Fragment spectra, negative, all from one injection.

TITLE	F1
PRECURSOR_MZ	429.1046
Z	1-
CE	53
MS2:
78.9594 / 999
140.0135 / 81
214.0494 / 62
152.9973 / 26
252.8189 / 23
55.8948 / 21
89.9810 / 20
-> [2M-H]- of C5H14NO6P; best candidate, uncertain: glycerol-3-phosphoethanolamine, NCCOP(=O)(O)OCC(O)CO. Likely class: Glycerophospholipids. Another ion of the same compound would help confirm this. It comes off at 12.8 min.
Annotated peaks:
- 78.9594 O3P-
- 214.0494 C5H13NO6P-

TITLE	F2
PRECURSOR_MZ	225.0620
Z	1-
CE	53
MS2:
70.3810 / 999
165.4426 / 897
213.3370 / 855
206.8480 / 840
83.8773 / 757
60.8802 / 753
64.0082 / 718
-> Tentative composition C7H13O8-. This scan alone may not settle the call. Much of the strong signal is not assigned to this ion. It comes off at 8.1 min.

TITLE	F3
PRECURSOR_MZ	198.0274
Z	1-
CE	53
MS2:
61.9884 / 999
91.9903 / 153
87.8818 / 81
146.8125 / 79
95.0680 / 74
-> Unassigned. It comes off at 4.6 min.

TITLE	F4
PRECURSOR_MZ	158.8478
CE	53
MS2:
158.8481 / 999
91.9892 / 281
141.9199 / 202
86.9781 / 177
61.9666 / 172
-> Likely inorganic or metal-containing ion. It comes off at 9.6 min.

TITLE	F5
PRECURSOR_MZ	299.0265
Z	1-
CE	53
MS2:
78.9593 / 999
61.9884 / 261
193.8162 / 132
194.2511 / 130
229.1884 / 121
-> Ranked ion formulas (unconfirmed): C12H12ClN2O3S- 0.16. It comes off at 12.8 min.

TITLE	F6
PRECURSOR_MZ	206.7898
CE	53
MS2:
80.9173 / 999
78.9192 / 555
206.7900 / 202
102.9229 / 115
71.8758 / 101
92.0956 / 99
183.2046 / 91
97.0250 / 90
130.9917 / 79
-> Likely inorganic or metal-containing ion. It comes off at 7.2 min.

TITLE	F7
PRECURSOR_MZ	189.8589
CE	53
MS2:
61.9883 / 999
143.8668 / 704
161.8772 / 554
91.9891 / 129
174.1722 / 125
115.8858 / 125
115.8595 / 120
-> Neutral losses: C2H2O3 to 115.8595. It comes off at 8.7 min.

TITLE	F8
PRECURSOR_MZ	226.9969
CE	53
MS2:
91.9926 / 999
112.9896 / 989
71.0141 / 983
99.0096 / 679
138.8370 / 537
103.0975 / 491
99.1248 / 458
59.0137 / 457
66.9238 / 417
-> Reads as magnesium adduct ion (MgC8H8O4Cl-). It comes off at 2.7 min.

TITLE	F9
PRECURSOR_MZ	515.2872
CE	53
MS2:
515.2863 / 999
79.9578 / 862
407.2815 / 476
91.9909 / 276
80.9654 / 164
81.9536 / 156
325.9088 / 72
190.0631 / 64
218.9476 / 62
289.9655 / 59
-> Ranked ion formulas (unconfirmed): C27H47O5S2- 0.09. The spectrum may be mixed. It comes off at 4.2 min.

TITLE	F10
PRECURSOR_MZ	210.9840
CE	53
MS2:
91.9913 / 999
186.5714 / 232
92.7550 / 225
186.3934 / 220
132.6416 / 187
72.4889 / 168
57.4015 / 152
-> Tentative composition C4HF6O3-. Another ion of the same compound would help confirm this. Much of the strong signal is not assigned to this ion. It comes off at 3.9 min.

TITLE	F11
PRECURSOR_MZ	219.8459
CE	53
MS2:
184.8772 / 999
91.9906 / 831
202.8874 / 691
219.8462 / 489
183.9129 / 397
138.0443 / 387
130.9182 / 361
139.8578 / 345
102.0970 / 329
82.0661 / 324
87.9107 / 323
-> Likely inorganic or metal-containing ion. It comes off at 9.4 min.

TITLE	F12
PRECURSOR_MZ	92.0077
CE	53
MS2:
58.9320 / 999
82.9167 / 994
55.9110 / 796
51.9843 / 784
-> Likely inorganic or metal-containing ion. It comes off at 10.6 min.

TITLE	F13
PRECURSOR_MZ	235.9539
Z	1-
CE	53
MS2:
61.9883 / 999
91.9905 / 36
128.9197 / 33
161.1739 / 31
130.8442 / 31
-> Ranked ion formulas (unconfirmed): C5H3ClN3O4S- 0.11. It comes off at 9.6 min.

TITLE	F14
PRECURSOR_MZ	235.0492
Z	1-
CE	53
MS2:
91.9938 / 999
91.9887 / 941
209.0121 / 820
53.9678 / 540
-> Tentative composition C8H12ClN2O4-. Another ion of the same compound would help confirm this. Much of the strong signal is not assigned to this ion. It comes off at 3.4 min.

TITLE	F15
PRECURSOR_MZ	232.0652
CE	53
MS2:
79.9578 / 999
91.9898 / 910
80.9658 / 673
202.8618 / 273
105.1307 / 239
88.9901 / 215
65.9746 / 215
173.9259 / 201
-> Tentative composition C9H14NO4S-. It comes off at 3.8 min.
Annotated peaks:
- 80.9658 HO3S-

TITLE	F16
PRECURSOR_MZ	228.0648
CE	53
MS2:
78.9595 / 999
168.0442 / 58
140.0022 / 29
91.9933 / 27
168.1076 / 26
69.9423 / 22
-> [M+HCOO]- of C5H14NO4P, probably Phosphocholine, C[N+](C)(C)CCOP(=O)([O-])O. This scan alone may not settle the call. It comes off at 15.0 min.
Chance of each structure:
- 77% Phosphocholine, C[N+](C)(C)CCOP(=O)([O-])O as [M+HCOO]-
- 3% Demanyl phosphate, CN(C)CCOP(=O)(O)O as [M+CH3COO]-
- 20% something else
Annotated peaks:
- 78.9595 O3P- metaphosphate
- 168.0442 C4H11NO4P- (*[N+](C)(C)CCOP(=O)([O-])O)

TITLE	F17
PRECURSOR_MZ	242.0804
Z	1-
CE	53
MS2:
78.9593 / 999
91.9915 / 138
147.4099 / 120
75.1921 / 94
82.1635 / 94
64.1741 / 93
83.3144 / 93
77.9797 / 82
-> Likely formula C7H18NO6P ([M-H]-, ion C7H17NO6P-). Likely class: Organic phosphoric acids and derivatives. This scan alone may not settle the call. It comes off at 13.5 min.
Chance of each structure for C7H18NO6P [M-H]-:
- 30% CN(C)CCOP(=O)(O)OCC(O)CO
- 70% something else
Annotated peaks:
- 78.9593 O3P-

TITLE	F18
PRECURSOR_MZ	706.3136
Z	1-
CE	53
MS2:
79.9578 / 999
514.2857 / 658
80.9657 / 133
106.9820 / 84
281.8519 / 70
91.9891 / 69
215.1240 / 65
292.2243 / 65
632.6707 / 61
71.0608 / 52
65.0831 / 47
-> Ranked ion formulas (unconfirmed): C39H46F2N3O5S- 0.17; C42H45FN3O4S- 0.13. It comes off at 6.9 min.

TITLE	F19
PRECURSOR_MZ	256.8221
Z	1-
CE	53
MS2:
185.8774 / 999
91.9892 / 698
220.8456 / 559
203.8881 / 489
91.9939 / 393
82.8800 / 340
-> Likely inorganic or metal-containing ion. It comes off at 9.4 min.

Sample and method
Acquired on: Thermo Q Exactive Orbitrap
Run type: pooled QC
Run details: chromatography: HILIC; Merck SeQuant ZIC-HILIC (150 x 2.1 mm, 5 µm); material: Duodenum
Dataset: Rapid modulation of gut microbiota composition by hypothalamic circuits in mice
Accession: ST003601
